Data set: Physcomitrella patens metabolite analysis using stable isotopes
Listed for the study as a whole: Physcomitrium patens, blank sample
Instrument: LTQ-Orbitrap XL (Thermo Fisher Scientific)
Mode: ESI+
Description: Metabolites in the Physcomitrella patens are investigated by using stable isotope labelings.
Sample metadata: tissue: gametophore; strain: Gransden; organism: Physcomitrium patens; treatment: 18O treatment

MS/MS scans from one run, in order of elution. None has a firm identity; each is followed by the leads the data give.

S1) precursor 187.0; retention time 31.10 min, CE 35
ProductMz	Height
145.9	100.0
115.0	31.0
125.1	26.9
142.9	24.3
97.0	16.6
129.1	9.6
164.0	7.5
Reads as inorganic or metal-containing ion. A better scan would help confirm this.

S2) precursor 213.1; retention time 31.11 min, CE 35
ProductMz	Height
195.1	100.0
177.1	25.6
Best ion formula, uncertain: C12H21O3+. A better scan would help confirm this.

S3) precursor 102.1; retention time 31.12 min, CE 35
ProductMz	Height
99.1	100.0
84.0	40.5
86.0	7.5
Best ion formula, uncertain: C5H12NO+. A better scan would help confirm this.

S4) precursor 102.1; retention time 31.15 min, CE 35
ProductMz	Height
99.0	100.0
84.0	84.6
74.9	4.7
Best ion formula, uncertain: C5H12NO+. A better scan would help confirm this.

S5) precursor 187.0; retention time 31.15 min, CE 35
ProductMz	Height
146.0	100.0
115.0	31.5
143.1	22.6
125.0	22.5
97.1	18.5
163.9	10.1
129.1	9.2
Reads as inorganic or metal-containing ion. A better scan would help confirm this.

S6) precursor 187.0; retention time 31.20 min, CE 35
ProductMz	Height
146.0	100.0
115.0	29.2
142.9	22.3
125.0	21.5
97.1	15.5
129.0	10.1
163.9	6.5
Reads as inorganic or metal-containing ion. A better scan would help confirm this.

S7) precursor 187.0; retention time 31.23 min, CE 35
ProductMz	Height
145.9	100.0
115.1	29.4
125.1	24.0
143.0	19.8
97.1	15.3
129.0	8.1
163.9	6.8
Reads as inorganic or metal-containing ion. A better scan would help confirm this.

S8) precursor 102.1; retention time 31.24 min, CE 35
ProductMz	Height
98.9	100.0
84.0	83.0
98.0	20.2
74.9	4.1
Best ion formula, uncertain: C5H12NO+. A better scan would help confirm this.

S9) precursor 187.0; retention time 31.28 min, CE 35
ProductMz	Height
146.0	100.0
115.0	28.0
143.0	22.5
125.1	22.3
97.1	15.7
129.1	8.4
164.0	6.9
Reads as inorganic or metal-containing ion. A better scan would help confirm this.

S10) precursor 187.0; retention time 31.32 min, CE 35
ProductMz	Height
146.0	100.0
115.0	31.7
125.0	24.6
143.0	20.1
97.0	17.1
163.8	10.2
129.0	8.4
Reads as inorganic or metal-containing ion. A better scan would help confirm this.

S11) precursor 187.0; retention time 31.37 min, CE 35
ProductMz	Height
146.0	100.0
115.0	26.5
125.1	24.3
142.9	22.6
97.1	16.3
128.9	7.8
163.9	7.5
Reads as inorganic or metal-containing ion. A better scan would help confirm this.

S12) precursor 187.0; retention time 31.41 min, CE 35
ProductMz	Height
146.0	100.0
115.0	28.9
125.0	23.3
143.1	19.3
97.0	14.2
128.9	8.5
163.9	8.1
Reads as inorganic or metal-containing ion. A better scan would help confirm this.

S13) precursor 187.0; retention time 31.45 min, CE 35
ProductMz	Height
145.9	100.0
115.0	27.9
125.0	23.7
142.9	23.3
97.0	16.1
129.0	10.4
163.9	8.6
Reads as inorganic or metal-containing ion.

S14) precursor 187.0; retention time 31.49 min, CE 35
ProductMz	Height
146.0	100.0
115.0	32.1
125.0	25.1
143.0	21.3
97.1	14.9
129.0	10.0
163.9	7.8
Reads as inorganic or metal-containing ion. A better scan would help confirm this.

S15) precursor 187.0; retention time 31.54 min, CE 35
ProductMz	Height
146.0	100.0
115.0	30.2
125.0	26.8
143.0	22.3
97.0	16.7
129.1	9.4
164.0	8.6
Reads as inorganic or metal-containing ion. A better scan would help confirm this.

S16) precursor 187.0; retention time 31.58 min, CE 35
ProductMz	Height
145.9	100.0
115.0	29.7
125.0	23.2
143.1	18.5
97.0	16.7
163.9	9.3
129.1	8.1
Reads as inorganic or metal-containing ion. A better scan would help confirm this.

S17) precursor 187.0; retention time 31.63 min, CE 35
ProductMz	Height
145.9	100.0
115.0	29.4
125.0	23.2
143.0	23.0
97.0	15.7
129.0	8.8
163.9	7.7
Reads as inorganic or metal-containing ion. A better scan would help confirm this.

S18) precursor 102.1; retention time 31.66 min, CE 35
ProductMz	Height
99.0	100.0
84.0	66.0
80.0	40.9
Best ion formula, uncertain: C5H12NO+. A better scan would help confirm this.

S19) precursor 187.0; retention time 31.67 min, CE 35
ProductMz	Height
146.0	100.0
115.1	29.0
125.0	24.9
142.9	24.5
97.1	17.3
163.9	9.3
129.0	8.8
Reads as inorganic or metal-containing ion. A better scan would help confirm this.

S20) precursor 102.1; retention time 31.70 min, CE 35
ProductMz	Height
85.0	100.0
Best ion formula, uncertain: C5H12NO+. A better scan would help confirm this.

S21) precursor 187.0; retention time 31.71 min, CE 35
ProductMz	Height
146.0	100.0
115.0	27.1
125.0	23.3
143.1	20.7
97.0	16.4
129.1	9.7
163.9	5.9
Reads as inorganic or metal-containing ion. A better scan would help confirm this.

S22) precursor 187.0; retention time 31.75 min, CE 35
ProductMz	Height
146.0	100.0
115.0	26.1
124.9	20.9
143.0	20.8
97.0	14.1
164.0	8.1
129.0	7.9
Reads as inorganic or metal-containing ion.

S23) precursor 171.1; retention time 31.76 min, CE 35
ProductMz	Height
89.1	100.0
Best ion formula, uncertain: C9H19N2O+.

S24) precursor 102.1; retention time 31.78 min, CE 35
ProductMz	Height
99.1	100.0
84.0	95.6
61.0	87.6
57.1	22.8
Best ion formula, uncertain: C5H12NO+. A better scan would help confirm this.

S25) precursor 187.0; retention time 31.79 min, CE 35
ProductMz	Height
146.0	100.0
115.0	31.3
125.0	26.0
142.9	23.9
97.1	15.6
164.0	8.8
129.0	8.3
Reads as inorganic or metal-containing ion. A better scan would help confirm this.
